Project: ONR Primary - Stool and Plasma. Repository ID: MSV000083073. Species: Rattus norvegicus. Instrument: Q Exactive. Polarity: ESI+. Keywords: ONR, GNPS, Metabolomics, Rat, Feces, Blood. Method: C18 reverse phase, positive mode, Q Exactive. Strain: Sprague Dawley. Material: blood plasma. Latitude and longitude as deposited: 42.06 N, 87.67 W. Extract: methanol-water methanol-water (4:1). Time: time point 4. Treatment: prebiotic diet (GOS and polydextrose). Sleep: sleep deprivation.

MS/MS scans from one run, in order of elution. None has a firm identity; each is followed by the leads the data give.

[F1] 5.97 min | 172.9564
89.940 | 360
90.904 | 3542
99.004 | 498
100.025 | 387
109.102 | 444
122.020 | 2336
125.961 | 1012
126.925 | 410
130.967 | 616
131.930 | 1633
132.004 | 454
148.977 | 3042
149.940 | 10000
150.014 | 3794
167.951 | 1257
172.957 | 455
Likely inorganic or metal-containing ion. (p = 0.80)

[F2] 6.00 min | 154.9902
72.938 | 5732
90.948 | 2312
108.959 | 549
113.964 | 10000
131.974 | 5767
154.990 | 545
Likely inorganic or metal-containing ion. (p = 0.80)

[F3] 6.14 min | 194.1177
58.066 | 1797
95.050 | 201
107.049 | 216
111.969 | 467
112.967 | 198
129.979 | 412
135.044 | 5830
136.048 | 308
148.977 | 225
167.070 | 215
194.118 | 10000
Composition C11H16NO2+; not identified further. A better scan would help confirm this. (p = 0.97).
Peak formulas, by exact mass: m/z 194.118 C11H16NO2+ precursor; m/z 135.044 C8H7O2+ (C3H9N lost); m/z 58.066 C3H8N+
Structure candidates for C11H16NO2 [M]+, most likely first: (4-carboxyphenyl)methyl-trimethylazanium, C[N+](C)(C)Cc1ccc(C(=O)O)cc1 (0.47); other (0.53)

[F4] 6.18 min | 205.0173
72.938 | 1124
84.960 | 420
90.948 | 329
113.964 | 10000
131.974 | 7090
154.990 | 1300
Likely inorganic or metal-containing ion. (p = 0.80)

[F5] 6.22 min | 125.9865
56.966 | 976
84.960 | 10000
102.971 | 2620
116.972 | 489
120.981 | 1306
Probably not a sample metabolite as such: calcium adduct ion, CaC3H4NO2+. (p = 0.65)

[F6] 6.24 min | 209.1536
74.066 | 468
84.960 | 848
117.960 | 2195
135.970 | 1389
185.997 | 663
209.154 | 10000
Tentative composition C13H21O2+.

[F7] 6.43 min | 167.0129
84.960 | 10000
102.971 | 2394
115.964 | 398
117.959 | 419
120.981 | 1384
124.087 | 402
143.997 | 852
Likely inorganic or metal-containing ion. (p = 0.80)

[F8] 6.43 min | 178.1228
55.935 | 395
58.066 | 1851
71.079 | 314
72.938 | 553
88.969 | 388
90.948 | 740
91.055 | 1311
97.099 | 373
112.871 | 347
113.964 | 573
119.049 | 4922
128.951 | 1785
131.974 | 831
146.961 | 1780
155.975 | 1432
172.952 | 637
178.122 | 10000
Composition C11H16NO+; not identified further.

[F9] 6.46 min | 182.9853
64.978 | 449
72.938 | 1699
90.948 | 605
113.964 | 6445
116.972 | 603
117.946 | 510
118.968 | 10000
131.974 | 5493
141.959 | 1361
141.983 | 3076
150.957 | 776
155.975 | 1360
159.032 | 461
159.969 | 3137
Likely inorganic or metal-containing ion. (p = 0.80)

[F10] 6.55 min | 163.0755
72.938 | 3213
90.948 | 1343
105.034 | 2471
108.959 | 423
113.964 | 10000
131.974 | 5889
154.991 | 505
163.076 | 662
Composition C10H11O2+; not identified further. Much of the strong signal is not assigned to this ion.

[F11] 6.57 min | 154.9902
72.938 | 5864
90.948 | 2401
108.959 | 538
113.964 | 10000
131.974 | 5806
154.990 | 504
Likely inorganic or metal-containing ion. (p = 0.80)

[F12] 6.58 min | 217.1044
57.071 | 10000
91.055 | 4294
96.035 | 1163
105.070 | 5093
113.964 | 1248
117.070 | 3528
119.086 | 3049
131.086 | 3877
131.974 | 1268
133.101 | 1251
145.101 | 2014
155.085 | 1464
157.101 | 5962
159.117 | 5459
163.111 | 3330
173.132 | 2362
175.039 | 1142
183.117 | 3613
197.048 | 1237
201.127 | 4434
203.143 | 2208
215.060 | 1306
Losses from the precursor: H2S to 183.117. Small ions: 159.117 C12H15+, 155.085 C12H11+, 145.101 C11H13+, 133.101 C10H13+, 131.086 C10H11+, 119.086 C9H11+, 117.070 C9H9+, 105.070 C8H9+, 91.055 C7H7+.

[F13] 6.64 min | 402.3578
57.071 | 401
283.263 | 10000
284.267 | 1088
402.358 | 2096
Likely 2-hexadecanoyloxyethyl-bis(2-hydroxyethyl)-methylazanium, CCCCCCCCCCCCCCCC(=O)OCC[N+](C)(CCO)CCO or a close isomer (C23H48NO4, [M]+). (p = 0.70).
Peak formulas, by exact mass: m/z 402.358 C23H48NO4+ precursor; m/z 283.263 C18H35O2+; m/z 57.071 C4H9+
Structure candidates, most likely first: 2-hexadecanoyloxyethyl-bis(2-hydroxyethyl)-methylazanium, CCCCCCCCCCCCCCCC(=O)OCC[N+](C)(CCO)CCO as [M]+ (0.70); 2-[2-[2-(methylamino)ethoxy]ethoxy]ethyl hexadecanoate, CCCCCCCCCCCCCCCC(=O)OCCOCCOCCNC as [M+H]+ (0.05); other (0.25)

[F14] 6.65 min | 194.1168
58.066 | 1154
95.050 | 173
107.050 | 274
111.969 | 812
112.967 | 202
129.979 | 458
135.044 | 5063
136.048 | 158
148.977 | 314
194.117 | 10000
Composition C11H16NO2+; not identified further. A better scan would help confirm this. (p = 0.91).
Peak formulas, by exact mass: m/z 194.117 C11H16NO2+ precursor; m/z 135.044 C8H7O2+ (C3H9N lost); m/z 107.050 C7H7O+ (C4H9NO lost); m/z 58.066 C3H8N+
Structure candidates for C11H16NO2 [M]+, most likely first: (4-carboxyphenyl)methyl-trimethylazanium, C[N+](C)(C)Cc1ccc(C(=O)O)cc1 (0.43); other (0.57)

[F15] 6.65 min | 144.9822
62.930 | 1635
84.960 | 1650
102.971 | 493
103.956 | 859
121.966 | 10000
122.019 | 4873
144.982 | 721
Likely inorganic or metal-containing ion. (p = 0.80)
